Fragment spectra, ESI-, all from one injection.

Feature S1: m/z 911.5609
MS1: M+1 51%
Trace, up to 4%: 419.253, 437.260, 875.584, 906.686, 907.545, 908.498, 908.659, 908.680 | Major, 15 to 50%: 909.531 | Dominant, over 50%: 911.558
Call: Ion formula probably C49H82O13P-. The selected precursor is its M+2 isotope peak. Eluted at 3.3 min.

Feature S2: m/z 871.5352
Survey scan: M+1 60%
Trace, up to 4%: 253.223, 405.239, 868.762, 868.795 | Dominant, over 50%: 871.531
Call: Ion formula probably C46H80O13P-. This scan alone may not settle the call. Eluted at 3.3 min.

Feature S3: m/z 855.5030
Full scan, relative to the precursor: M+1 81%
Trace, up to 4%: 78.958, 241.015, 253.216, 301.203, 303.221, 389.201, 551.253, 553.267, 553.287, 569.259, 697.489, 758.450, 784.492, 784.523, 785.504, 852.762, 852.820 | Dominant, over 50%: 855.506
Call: Ion formula probably C45H76O13P-. Eluted at 3.3 min.

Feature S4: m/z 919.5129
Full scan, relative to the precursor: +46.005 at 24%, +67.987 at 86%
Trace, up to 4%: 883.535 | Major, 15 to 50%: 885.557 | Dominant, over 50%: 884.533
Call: Ion formula probably C47H81ClO13P-. This ion alone may not settle the call. Eluted at 3.3 min.

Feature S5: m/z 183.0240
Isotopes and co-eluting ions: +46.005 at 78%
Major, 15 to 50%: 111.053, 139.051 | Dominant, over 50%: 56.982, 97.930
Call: Ion formula probably C7H7N2O2S-. This ion alone may not settle the call. Eluted at 3.3 min.
Assigned peaks: 56.982 C2HS- (loss of C5H6N2O2); 139.051 C6H7N2O2- (loss of CS)

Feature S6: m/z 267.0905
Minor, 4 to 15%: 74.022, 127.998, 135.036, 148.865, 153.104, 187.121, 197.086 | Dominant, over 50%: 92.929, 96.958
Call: Composition C10H19O6S-; not identified further. This scan alone may not settle the call. Much of the strong signal is not assigned to this ion. Eluted at 3.3 min.

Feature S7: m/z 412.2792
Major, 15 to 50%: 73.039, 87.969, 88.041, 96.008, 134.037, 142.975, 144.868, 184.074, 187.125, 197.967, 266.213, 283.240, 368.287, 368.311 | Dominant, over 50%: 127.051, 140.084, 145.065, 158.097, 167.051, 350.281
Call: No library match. No confident formula. Losses from the precursor: CO2 to 368.287. By mass alone: 88.041 C3H6NO2-. Eluted at 3.3 min.

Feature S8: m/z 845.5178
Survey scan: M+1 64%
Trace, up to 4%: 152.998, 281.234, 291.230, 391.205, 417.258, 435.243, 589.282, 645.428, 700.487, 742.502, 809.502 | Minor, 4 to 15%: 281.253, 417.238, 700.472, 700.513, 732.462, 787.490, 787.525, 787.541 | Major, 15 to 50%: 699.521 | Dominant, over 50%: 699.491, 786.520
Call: Ion formula probably C44H78O13P-. This scan alone may not settle the call. Eluted at 3.3 min.

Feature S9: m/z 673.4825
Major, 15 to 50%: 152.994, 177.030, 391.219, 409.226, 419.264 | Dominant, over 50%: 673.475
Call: Ion formula probably C37H70O8P-. This scan alone may not settle the call. Eluted at 3.3 min.

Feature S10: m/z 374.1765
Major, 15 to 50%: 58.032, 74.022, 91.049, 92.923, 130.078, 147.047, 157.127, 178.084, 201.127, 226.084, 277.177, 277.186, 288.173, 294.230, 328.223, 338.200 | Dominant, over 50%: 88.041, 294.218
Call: Ion C16H28N3O5S-, likely [M-H]- of C16H29N3O5S; structure open. Class: Carboxylic acids and derivatives. This scan alone may not settle the call. Eluted at 3.3 min.
Candidates for C16H29N3O5S [M-H]-, with the chance of each: CSCCC(NC(C)=O)C(=O)NC(CC(C)C)C(=O)NC(C)C(=O)O (in silico) 0.12; CCC(C)C(NC(=O)C(CCSC)NC(C)=O)C(=O)NC(C)C(=O)O (in silico) 0.04; something else 0.84
Assigned peaks: 88.041 C3H6NO2-; 178.084 C5H12N3O4- (loss of C11H16OS); 226.084 C9H12N3O4- (loss of C7H16OS); 277.177 C12H25N2O5- (loss of C4H3NS); 288.173 C13H26N3O2S- (loss of C3H2O3); 294.218 C16H28N3O2- (loss of SO3)

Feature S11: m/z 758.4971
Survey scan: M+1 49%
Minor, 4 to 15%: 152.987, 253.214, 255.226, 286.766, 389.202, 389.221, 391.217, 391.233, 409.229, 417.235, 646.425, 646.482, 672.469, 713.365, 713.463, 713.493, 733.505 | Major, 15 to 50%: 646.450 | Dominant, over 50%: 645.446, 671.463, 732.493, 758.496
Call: Likely the lipid PS 34:2 (C40H74NO10P, [M-H]-). Eluted at 3.3 min.
Assigned peaks: 645.446 C35H66O8P- (loss of C5H7NO2); 646.425 C37H61NO6P- (loss of C3H12O4); 646.482 C35H69NO7P- (loss of C5H4O3); 671.463 C37H68O8P- (loss of C3H5NO2); 758.496 C40H73NO10P- (precursor)

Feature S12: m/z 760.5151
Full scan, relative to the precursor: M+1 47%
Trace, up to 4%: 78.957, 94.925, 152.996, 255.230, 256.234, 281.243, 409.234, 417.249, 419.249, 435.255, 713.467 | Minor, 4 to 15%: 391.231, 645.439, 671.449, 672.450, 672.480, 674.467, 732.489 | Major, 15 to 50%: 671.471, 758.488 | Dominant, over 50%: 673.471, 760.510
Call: Composition C40H75NO10P-; not identified further. This scan alone may not settle the call. Eluted at 3.3 min.

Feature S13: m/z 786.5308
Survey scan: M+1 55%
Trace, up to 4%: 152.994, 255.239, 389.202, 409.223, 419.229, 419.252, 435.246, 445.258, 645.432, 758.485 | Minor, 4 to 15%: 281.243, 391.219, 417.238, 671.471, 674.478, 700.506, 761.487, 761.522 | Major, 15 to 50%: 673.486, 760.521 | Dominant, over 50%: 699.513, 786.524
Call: Ion formula probably C42H77NO10P-. Eluted at 3.3 min.

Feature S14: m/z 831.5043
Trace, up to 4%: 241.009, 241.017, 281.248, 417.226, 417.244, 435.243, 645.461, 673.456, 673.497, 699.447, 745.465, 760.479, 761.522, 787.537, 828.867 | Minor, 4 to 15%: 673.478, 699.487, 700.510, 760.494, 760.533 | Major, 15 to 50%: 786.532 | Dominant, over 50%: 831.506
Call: Ion formula probably C43H76O13P-. Eluted at 3.3 min.

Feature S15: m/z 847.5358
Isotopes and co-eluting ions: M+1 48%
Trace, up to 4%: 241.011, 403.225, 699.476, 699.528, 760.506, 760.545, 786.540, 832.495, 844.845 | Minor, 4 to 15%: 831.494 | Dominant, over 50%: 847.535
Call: Ion formula probably C44H80O13P-. Eluted at 3.3 min.

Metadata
Source: Homo sapiens
Mass spectrometer: ABI Sciex 6600 TripleTOF
Genotype: circLARP2 knockout
Strain: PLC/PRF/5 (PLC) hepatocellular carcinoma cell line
Material: Cultured cells
Sample metadata: chromatography: HILIC; ACQUITY UPLC BEH Amide (100 x 2.1mm,1.7um)
Title: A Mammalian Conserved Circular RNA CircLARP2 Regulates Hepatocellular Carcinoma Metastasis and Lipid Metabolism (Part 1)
